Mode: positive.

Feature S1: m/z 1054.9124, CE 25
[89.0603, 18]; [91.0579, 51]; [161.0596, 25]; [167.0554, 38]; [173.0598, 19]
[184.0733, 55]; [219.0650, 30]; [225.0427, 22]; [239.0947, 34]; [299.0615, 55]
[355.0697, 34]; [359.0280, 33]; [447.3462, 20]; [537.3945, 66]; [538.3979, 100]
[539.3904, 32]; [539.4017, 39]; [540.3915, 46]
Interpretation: Low-mass fragments fit 89.0603 C4H9O2+. No confident formula. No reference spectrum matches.

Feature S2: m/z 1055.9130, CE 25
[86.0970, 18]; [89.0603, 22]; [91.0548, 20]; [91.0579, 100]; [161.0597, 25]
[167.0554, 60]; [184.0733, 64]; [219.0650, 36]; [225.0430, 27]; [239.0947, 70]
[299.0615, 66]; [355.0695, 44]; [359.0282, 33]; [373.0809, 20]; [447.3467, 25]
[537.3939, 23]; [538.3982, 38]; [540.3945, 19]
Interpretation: Low-mass fragments fit 91.0548 C7H7+, 89.0603 C4H9O2+, 86.0970 C5H12N+. No confident formula. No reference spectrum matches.

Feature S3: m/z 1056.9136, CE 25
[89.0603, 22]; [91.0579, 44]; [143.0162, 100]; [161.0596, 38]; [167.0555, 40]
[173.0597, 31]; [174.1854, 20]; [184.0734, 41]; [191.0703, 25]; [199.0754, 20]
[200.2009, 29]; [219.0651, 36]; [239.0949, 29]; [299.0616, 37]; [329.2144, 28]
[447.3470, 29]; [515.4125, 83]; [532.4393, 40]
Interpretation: Low-mass fragments fit 89.0603 C4H9O2+. No confident formula. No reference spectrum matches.

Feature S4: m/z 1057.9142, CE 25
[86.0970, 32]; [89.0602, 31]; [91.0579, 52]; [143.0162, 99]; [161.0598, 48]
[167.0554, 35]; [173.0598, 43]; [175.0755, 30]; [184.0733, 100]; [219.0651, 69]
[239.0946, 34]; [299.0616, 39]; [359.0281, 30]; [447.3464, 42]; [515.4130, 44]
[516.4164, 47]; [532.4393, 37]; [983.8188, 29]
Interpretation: Low-mass fragments fit 89.0602 C4H9O2+, 86.0970 C5H12N+. No confident formula. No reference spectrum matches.

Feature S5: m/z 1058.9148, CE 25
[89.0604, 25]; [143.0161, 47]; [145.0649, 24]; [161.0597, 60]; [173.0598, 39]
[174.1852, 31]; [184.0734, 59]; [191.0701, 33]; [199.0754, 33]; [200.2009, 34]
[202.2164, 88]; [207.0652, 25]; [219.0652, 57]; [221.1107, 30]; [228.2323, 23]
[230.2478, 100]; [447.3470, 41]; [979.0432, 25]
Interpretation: Low-mass fragments fit 89.0604 C4H9O2+. No confident formula. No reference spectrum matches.

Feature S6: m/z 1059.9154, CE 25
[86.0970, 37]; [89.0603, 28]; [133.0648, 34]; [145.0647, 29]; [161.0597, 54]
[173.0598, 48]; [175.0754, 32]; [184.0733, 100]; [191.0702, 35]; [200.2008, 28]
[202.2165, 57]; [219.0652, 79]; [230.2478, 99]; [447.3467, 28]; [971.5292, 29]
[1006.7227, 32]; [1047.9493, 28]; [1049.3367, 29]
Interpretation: Low-mass fragments fit 89.0603 C4H9O2+, 86.0970 C5H12N+. No confident formula. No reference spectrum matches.

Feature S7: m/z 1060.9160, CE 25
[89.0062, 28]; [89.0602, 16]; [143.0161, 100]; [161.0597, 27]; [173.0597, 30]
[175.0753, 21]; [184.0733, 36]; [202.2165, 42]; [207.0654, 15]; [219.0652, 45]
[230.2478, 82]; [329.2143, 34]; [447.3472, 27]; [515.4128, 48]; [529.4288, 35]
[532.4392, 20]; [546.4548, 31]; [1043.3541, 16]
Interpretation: Low-mass fragments fit 89.0602 C4H9O2+. No confident formula. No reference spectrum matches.

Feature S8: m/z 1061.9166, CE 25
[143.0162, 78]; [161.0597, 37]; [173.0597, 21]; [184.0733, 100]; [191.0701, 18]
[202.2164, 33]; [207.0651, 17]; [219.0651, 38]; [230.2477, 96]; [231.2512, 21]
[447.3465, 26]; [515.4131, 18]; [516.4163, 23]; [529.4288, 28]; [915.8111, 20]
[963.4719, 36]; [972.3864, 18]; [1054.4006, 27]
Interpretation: No confident formula. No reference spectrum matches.

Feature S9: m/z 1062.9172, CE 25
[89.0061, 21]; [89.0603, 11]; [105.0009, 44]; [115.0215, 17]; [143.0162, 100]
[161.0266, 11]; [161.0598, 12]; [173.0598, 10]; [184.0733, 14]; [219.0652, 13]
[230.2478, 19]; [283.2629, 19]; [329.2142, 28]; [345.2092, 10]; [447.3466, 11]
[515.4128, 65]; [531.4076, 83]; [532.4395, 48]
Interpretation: Low-mass fragments fit 89.0603 C4H9O2+. No confident formula. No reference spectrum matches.

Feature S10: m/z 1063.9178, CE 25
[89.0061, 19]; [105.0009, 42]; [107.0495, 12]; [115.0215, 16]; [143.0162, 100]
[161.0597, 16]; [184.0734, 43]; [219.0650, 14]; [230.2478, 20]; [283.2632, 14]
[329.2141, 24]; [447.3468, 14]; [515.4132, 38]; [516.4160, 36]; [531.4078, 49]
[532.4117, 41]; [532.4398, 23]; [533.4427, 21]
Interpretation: Low-mass fragments fit 107.0495 C7H7O+. No confident formula. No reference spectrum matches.

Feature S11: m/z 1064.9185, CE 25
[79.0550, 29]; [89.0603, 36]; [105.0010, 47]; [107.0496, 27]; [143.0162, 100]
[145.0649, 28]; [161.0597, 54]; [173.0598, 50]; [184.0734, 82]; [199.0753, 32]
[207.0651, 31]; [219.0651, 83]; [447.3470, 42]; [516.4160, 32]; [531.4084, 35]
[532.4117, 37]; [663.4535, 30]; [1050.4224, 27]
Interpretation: Low-mass fragments fit 107.0496 C7H7O+, 89.0603 C4H9O2+, 79.0550 C6H7+. No confident formula. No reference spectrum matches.

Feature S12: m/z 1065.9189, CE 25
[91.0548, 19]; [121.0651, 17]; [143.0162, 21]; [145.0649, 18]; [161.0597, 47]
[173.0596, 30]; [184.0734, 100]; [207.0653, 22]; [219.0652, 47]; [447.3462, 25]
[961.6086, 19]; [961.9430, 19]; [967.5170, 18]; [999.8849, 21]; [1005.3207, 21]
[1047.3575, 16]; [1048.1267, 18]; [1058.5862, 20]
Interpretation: Low-mass fragments fit 91.0548 C7H7+. No confident formula. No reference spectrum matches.

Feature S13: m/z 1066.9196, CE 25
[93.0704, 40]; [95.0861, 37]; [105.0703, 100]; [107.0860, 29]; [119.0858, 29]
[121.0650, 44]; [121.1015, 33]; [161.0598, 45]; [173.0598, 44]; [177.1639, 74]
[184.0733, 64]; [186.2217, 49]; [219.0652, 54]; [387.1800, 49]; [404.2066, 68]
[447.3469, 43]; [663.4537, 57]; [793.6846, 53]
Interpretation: Low-mass fragments fit 107.0860 C8H11+, 105.0703 C8H9+, 95.0861 C7H11+, 93.0704 C7H9+. No confident formula. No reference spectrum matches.

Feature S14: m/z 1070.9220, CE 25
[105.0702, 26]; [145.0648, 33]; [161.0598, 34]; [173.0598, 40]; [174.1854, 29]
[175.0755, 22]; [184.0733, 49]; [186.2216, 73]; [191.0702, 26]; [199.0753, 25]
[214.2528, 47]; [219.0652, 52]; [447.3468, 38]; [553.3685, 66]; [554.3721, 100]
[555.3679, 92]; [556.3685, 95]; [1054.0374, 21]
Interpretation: Low-mass fragments fit 105.0702 C8H9+. No confident formula. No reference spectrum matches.

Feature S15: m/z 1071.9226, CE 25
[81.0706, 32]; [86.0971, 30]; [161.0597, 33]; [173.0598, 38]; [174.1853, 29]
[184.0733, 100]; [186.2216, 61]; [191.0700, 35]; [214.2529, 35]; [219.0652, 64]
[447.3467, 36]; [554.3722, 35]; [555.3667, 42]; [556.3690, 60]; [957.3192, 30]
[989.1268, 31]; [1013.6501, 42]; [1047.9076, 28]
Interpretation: Low-mass fragments fit 86.0971 C5H12N+, 81.0706 C6H9+. No confident formula. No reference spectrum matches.

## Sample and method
Sample origin: Mus musculus
Instrument: Thermo Q Exactive Plus Orbitrap
Preparation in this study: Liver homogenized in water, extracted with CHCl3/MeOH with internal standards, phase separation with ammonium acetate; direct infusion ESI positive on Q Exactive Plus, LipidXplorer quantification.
Sample: material: liver; time: 12 weeks; dose: 100 mg/kg body weight weekly; treatment: 500 nm polystyrene microplastic; condition: 500 nm
Data set: Investigation of Hepatic Lipid Alterations Following and Nanoplastic-Ingestion
